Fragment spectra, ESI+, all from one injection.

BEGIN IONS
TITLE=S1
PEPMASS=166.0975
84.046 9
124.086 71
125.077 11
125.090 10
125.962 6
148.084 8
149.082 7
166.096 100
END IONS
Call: Ion C8H12N3O+, likely [M+H]+ of C8H11N3O; structure open. A better scan would help confirm this. Confidence 0.76. Retention 8.5 min.
Peaks: 124.086: C6H10N3+ | 166.096: C8H12N3O+ precursor

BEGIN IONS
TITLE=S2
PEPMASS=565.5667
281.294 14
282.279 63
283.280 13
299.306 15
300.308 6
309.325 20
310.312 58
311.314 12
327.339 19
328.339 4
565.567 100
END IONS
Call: Tentative composition C36H73N2O2+. A better scan would help confirm this. Confidence 0.82. Retention 9.0 min.
Chance of each structure for C36H72N2O2 [M+H]+: N-[2-(hexadecanoylamino)ethyl]octadecanamide, CCCCCCCCCCCCCCCCCC(=O)NCCNC(=O)CCCCCCCCCCCCCCC (0.22) | N-[4-(hexadecanoylamino)butyl]hexadecanamide, CCCCCCCCCCCCCCCC(=O)NCCCCNC(=O)CCCCCCCCCCCCCCC (0.09) | none of these (0.69)
Peaks: 281.294: C18H37N2+ | 282.279: C18H36NO+ | 299.306: C18H39N2O+ | 309.325: C20H41N2+ | 565.567: C36H73N2O2+ precursor

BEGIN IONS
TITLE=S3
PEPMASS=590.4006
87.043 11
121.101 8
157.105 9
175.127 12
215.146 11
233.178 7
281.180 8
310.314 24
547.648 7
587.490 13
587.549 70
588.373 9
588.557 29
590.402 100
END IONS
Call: Tentative composition C32H57NNaO7+. Another ion of the same compound would help confirm this. Retention 9.0 min.

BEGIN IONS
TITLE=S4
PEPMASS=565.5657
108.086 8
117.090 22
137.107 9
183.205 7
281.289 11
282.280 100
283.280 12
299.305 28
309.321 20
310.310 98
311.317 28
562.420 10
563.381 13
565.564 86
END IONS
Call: Tentative composition C36H73N2O2+. Confidence 0.63. Retention 9.0 min.
Chance of each structure for C36H72N2O2 [M+H]+: N-[2-(hexadecanoylamino)ethyl]octadecanamide, CCCCCCCCCCCCCCCCCC(=O)NCCNC(=O)CCCCCCCCCCCCCCC (0.31) | N-[4-(hexadecanoylamino)butyl]hexadecanamide, CCCCCCCCCCCCCCCC(=O)NCCCCNC(=O)CCCCCCCCCCCCCCC (0.06) | none of these (0.63)
Peaks: 137.107: C8H13N2+ | 282.280: C18H36NO+ | 299.305: C18H39N2O+ | 310.310: C20H40NO+ | 565.564: C36H73N2O2+ precursor

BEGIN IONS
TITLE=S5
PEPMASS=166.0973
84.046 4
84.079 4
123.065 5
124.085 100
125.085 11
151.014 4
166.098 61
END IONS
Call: Composition C8H12N3O+; not identified further. A better scan would help confirm this. Some main peaks are unassigned, so the spectrum may be mixed. Retention 9.0 min.

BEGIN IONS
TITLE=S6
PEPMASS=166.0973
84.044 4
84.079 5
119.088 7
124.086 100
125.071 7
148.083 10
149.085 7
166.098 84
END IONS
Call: Tentative composition C8H12N3O+. A better scan would help confirm this. Retention 8.9 min.

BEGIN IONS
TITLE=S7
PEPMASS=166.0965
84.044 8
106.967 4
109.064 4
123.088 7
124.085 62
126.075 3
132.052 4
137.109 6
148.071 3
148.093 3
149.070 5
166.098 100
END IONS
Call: Composition C8H12N3O+; not identified further. A better scan would help confirm this. Retention 9.1 min.

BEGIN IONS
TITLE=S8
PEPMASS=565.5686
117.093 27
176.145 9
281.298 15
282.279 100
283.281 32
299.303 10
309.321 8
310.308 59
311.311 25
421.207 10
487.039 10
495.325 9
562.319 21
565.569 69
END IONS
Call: Tentative composition C36H73N2O2+. Confidence 0.58. Retention 8.9 min.
Chance of each structure for C36H72N2O2 [M+H]+: N-[2-(hexadecanoylamino)ethyl]octadecanamide, CCCCCCCCCCCCCCCCCC(=O)NCCNC(=O)CCCCCCCCCCCCCCC (0.17) | none of these (0.83)
Peaks: 282.279: C18H36NO+ | 299.303: C18H39N2O+ | 310.308: C20H40NO+ | 565.569: C36H73N2O2+ precursor

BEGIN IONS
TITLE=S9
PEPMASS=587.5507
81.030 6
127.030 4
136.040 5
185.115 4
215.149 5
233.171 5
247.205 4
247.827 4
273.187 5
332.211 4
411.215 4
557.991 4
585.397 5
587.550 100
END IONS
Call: Tentative composition C36H72N2NaO2+. Another ion of the same compound would help confirm this. Retention 9.0 min.

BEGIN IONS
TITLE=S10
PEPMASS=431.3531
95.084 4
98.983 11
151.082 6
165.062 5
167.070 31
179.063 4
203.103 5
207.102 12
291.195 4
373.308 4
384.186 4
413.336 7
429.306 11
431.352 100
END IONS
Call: Tentative composition C28H47O3+. Retention 9.0 min.

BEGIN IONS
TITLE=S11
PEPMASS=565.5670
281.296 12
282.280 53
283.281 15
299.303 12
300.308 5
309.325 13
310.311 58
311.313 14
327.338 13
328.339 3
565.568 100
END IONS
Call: [M+H]+ of C36H72N2O2; probably N-[2-(hexadecanoylamino)ethyl]octadecanamide, CCCCCCCCCCCCCCCCCC(=O)NCCNC(=O)CCCCCCCCCCCCCCC or a near isomer. Class: Fatty Acyls. Confidence 0.73. Retention 9.0 min.
Chance of each structure for C36H72N2O2 [M+H]+: N-[2-(hexadecanoylamino)ethyl]octadecanamide, CCCCCCCCCCCCCCCCCC(=O)NCCNC(=O)CCCCCCCCCCCCCCC (0.73) | none of these (0.27)
Peaks: 281.296: C18H37N2+ | 282.280: C18H36NO+ | 309.325: C20H41N2+ | 310.311: C20H40NO+ | 327.338: C20H43N2O+ | 565.568: C36H73N2O2+ precursor

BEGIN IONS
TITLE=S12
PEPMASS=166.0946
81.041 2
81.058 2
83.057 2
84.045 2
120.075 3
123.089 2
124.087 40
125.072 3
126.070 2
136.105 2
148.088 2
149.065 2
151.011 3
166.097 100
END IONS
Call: Ion C8H12N3O+, likely [M+H]+ of C8H11N3O; structure open. Confidence 0.78. Retention 9.0 min.
Peaks: 84.045: C4H6NO+ | 124.087: C6H10N3+ | 125.072: C6H9N2O+ | 148.088: C8H10N3+ | 166.097: C8H12N3O+ precursor

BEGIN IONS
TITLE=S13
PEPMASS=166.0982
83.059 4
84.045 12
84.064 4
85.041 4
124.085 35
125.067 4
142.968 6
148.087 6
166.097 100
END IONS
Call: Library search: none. No confident formula. Precursor loses H2O to 148.087. Fragments with one fitting formula: 84.045 C4H6NO+, 83.059 C4H7N2+. Retention 8.7 min.

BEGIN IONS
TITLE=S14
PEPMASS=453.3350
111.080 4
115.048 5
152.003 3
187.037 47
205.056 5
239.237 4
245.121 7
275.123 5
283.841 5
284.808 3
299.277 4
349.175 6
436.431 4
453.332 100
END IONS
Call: Tentative composition C30H45O3+. A better scan would help confirm this. Retention 9.0 min.

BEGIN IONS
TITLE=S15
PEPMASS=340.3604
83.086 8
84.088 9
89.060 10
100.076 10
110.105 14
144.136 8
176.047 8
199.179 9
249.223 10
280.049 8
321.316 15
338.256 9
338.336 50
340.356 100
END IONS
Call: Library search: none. No confident formula. Fragments with one fitting formula: 100.076 C5H10NO+, 89.060 C4H9O2+, 83.086 C6H11+. Retention 8.9 min.

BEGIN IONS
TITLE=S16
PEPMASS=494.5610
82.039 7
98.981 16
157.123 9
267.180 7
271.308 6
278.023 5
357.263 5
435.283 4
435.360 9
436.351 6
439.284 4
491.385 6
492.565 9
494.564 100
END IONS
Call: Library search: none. No confident formula. Fragments with one fitting formula: 157.123 C9H17O2+, 82.039 C3H4N3+. Retention 8.7 min.

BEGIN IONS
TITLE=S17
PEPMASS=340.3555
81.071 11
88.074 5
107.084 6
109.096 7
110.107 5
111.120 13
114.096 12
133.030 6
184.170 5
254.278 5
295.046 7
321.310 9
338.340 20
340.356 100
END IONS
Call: Composition C22H46NO+; not identified further. A better scan would help confirm this. Retention 8.9 min.

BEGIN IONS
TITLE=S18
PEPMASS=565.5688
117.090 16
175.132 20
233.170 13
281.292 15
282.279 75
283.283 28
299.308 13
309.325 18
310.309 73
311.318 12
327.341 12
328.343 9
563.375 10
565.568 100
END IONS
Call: Ion C36H73N2O2+, likely [M+H]+ of C36H72N2O2; structure open. A better scan would help confirm this. Confidence 0.73. Retention 9.0 min.
Chance of each structure for C36H72N2O2 [M+H]+: N-[2-(hexadecanoylamino)ethyl]octadecanamide, CCCCCCCCCCCCCCCCCC(=O)NCCNC(=O)CCCCCCCCCCCCCCC (0.22) | N-[4-(hexadecanoylamino)butyl]hexadecanamide, CCCCCCCCCCCCCCCC(=O)NCCCCNC(=O)CCCCCCCCCCCCCCC (0.18) | none of these (0.60)
Peaks: 282.279: C18H36NO+ | 309.325: C20H41N2+ | 310.309: C20H40NO+ | 565.568: C36H73N2O2+ precursor

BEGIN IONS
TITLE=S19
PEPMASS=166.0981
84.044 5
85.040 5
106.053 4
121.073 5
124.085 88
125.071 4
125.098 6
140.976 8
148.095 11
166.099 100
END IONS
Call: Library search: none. No confident formula. Fragments with one fitting formula: 85.040 C3H5N2O+, 84.044 C4H6NO+. Retention 8.8 min.

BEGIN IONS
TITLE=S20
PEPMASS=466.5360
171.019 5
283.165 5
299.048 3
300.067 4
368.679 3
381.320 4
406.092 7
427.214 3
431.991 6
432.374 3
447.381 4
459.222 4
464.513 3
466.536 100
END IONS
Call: Tentative composition C32H68N+. A better scan would help confirm this. Retention 8.5 min.

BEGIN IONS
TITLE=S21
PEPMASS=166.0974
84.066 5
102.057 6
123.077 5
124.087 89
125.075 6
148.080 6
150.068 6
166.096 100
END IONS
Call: Ion C8H12N3O+, likely [M+H]+ of C8H11N3O; structure open. A better scan would help confirm this. Confidence 0.86. Retention 8.8 min.
Peaks: 124.087: C6H10N3+ | 166.096: C8H12N3O+ precursor

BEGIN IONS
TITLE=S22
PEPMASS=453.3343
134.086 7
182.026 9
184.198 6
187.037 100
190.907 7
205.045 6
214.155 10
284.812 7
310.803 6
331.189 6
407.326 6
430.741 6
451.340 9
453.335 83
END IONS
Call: Tentative composition C30H45O3+. A better scan would help confirm this. Retention 8.9 min.

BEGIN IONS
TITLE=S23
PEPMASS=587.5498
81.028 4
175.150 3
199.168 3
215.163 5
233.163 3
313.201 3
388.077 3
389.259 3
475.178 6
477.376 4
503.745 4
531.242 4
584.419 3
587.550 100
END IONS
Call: Composition C36H72N2NaO2+; not identified further. Another ion of the same compound would help confirm this. Retention 9.1 min.

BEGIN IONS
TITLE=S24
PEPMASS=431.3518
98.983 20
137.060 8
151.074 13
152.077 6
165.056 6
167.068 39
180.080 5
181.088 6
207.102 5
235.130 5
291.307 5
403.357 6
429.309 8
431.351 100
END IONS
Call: Tentative composition C28H47O3+. Retention 9.0 min.

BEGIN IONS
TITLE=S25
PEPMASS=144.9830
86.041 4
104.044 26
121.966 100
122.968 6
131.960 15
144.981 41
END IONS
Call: Tentative composition C5H2N2NaS+. A better scan would help confirm this. Some main peaks are unassigned, so the spectrum may be mixed. Retention 9.0 min.

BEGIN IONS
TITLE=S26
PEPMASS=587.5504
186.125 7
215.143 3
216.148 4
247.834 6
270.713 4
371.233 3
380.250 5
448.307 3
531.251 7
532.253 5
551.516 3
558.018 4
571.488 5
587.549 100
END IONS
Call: Tentative composition C36H72N2NaO2+. Another ion of the same compound would help confirm this. Retention 9.0 min.

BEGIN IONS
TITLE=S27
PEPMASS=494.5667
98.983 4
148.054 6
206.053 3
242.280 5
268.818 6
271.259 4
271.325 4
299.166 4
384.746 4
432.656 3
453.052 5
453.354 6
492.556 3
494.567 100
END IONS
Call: Tentative composition C34H72N+. A better scan would help confirm this. Retention 9.1 min.

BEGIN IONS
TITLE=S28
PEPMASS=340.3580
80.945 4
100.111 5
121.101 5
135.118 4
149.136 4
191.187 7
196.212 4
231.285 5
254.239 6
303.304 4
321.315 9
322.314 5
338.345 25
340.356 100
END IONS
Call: Tentative composition C22H46NO+. A better scan would help confirm this. Retention 8.9 min.

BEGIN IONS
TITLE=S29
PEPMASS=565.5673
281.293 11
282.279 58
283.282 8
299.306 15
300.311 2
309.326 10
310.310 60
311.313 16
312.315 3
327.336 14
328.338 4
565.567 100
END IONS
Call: [M+H]+ of C36H72N2O2; probably N-[2-(hexadecanoylamino)ethyl]octadecanamide, CCCCCCCCCCCCCCCCCC(=O)NCCNC(=O)CCCCCCCCCCCCCCC or a near isomer. Class: Fatty Acyls. Confidence 0.73. Retention 9.1 min.
Chance of each structure for C36H72N2O2 [M+H]+: N-[2-(hexadecanoylamino)ethyl]octadecanamide, CCCCCCCCCCCCCCCCCC(=O)NCCNC(=O)CCCCCCCCCCCCCCC (0.73) | none of these (0.27)
Peaks: 281.293: C18H37N2+ | 282.279: C18H36NO+ | 299.306: C18H39N2O+ | 309.326: C20H41N2+ | 310.310: C20H40NO+ | 327.336: C20H43N2O+ | 565.567: C36H73N2O2+ precursor

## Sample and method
Acquired on: maXis
Study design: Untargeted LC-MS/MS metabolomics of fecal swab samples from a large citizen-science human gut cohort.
Run type: blank
Data set: AmericanGut3K dataset
Tags: Fecal
Accession: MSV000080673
